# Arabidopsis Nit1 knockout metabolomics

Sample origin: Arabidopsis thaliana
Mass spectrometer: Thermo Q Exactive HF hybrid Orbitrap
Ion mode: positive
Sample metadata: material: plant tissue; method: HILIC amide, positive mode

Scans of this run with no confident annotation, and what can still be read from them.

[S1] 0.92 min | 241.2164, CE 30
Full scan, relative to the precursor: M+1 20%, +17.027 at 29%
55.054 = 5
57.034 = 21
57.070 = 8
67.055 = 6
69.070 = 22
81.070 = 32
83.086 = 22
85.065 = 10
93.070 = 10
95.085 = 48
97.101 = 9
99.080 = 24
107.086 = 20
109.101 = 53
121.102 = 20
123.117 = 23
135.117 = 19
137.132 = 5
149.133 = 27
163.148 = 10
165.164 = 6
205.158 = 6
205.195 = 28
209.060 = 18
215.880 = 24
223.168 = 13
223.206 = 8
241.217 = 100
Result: Ion C15H29O2+, likely [M+H]+ of C15H28O2; structure open.
Peak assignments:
m/z 241.217 C15H29O2+ precursor
m/z 223.206 C15H27O+ (H2O lost)
m/z 205.195 C15H25+ (2 H2O lost)
m/z 165.164 C12H21+ (C3H8O2 lost)
m/z 163.148 C12H19+ (C3H10O2 lost)
m/z 137.132 C10H17+
m/z 123.117 C9H15+
m/z 121.102 C9H13+
m/z 109.101 C8H13+
m/z 107.086 C8H11+
m/z 99.080 C6H11O+
m/z 97.101 C7H13+
m/z 95.085 C7H11+
m/z 93.070 C7H9+
m/z 85.065 C5H9O+
m/z 83.086 C6H11+
m/z 81.070 C6H9+
m/z 69.070 C5H9+
m/z 67.055 C5H7+
m/z 57.070 C4H9+
m/z 57.034 C3H5O+
m/z 55.054 C4H7+

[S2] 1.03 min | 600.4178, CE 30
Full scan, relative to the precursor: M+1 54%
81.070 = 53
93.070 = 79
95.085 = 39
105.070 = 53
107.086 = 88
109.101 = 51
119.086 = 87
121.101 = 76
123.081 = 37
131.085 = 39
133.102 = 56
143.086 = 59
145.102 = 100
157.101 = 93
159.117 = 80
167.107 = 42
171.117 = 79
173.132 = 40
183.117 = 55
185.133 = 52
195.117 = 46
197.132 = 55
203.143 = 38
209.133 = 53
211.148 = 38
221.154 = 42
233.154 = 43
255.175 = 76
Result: Small ions: 173.132 C13H17+, 171.117 C13H15+, 167.107 C10H15O2+, 159.117 C12H15+, 157.101 C12H13+, 145.102 C11H13+, 143.086 C11H11+, 133.102 C10H13+, 131.085 C10H11+, 123.081 C8H11O+, 121.101 C9H13+, 119.086 C9H11+, 109.101 C8H13+, 107.086 C8H11+, 105.070 C8H9+, 95.085 C7H11+, 93.070 C7H9+, 81.070 C6H9+. Candidate ion formulas, none certain: C36H59NO4P+ 0.33. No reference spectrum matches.

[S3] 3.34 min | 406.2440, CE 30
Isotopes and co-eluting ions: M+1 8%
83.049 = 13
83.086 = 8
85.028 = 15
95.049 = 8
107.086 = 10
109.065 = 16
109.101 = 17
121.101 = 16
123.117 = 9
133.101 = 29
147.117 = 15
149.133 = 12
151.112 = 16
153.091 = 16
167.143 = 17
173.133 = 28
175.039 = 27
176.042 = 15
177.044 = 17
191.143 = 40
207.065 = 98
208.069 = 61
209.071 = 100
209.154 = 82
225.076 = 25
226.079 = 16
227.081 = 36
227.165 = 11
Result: Ion C19H36NO8+, likely [M+NH4]+ of C19H32O8; structure open.
Peak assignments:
m/z 227.165 C13H23O3+
m/z 209.154 C13H21O2+
m/z 207.065 C11H11O4+
m/z 191.143 C13H19O+
m/z 175.039 C10H7O3+
m/z 173.133 C13H17+
m/z 167.143 C11H19O+
m/z 153.091 C9H13O2+
m/z 151.112 C10H15O+
m/z 149.133 C11H17+
m/z 147.117 C11H15+
m/z 133.101 C10H13+
m/z 123.117 C9H15+
m/z 121.101 C9H13+
m/z 109.101 C8H13+
m/z 109.065 C7H9O+
m/z 107.086 C8H11+
m/z 95.049 C6H7O+
m/z 85.028 C4H5O2+
m/z 83.086 C6H11+
m/z 83.049 C5H7O+

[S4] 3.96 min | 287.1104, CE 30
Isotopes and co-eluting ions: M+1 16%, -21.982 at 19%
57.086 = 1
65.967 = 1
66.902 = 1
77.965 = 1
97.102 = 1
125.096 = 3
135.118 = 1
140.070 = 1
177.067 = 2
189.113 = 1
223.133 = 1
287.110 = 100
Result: The ion is C11H20NaO7+. Another ion of the same compound would help confirm this.

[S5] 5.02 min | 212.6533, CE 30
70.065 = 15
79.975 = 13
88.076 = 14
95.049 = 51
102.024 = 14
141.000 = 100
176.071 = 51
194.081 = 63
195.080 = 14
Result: Formula: undetermined. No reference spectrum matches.

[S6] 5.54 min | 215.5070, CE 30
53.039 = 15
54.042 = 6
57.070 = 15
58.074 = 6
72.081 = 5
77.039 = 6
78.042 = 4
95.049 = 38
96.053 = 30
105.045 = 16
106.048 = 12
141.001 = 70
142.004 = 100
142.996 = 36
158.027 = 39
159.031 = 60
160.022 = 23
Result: Formula: undetermined. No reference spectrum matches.

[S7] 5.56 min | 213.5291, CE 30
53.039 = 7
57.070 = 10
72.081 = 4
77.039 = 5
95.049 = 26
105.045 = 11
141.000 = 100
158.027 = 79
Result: Formula: undetermined. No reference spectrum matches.

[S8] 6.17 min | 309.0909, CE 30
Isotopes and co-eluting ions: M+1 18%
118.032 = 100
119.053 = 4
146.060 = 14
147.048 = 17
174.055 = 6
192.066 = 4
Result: Tentative composition C14H17N2O4S+.
Peak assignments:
m/z 192.066 C10H10NO3+
m/z 174.055 C10H8NO2+
m/z 147.048 C6H11O2S+
m/z 146.060 C9H8NO+
m/z 118.032 C4H8NOS+

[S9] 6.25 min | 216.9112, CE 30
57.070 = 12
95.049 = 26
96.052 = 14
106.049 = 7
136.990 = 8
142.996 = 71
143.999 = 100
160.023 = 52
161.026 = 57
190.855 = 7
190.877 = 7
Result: Formula: undetermined. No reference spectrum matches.

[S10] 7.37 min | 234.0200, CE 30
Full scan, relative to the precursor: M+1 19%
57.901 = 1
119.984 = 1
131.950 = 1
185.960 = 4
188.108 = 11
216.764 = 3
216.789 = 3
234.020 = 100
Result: Likely inorganic or metal-containing ion.

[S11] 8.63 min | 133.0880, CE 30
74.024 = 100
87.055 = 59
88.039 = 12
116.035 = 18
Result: Formula: undetermined. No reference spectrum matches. The spectrum may be mixed.

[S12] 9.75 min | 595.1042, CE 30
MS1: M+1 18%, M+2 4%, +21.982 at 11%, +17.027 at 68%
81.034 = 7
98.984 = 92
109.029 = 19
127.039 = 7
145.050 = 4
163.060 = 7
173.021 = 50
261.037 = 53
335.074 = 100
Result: Small ions: 163.060 C6H11O5+, 127.039 C6H7O3+, 109.029 C6H5O2+, 81.034 C5H5O+. Formula: undetermined. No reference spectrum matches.

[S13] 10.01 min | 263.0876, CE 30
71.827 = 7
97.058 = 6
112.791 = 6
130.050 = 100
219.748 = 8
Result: Tentative composition C9H15N2O7+. Likely class: Carboxylic acids and derivatives.
Peak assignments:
m/z 130.050 C5H8NO3+
Structure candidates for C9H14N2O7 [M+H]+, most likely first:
Glutamylaspartate, NC(CCC(=O)NC(CC(=O)O)C(=O)O)C(=O)O 8%
beta-Asp-Glu, NC(CC(=O)NC(CCC(=O)O)C(=O)O)C(=O)O 3%
none of these 89%

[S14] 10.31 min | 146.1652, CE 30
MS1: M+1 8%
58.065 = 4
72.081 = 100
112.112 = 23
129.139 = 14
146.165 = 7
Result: Likely spermidine, NCCCCNCCCN (C7H19N3, [M+H]+). Likely class: Organonitrogen compounds.
Peak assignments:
m/z 146.165 C7H20N3+ precursor
m/z 129.139 C7H17N2+ (NH3 lost)
m/z 72.081 C4H10N+ (C3H10N2 lost)
m/z 58.065 C3H8N+ (C4H12N2 lost)
Structure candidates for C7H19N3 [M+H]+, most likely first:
spermidine, NCCCCNCCCN 70%
none of these 30%

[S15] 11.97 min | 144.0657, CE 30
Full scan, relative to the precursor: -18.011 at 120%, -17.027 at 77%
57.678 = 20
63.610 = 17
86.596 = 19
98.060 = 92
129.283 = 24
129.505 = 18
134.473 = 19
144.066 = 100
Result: The ion is C6H10NO3+. This scan alone may not settle the call.

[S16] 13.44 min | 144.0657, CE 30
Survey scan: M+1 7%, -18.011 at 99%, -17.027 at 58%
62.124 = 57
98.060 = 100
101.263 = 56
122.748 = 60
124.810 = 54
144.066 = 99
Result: The ion is C6H10NO3+. Another ion of the same compound would help confirm this. Much of the strong signal is not assigned to this ion.

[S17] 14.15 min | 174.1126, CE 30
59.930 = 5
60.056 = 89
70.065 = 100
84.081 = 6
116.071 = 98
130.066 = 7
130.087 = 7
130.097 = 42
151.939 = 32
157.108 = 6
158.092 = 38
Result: Tentatively CC(=O)CC(C)NC(C)C(=O)O or a related isomer (C8H15NO3, [M+H]+). The spectrum may be mixed.
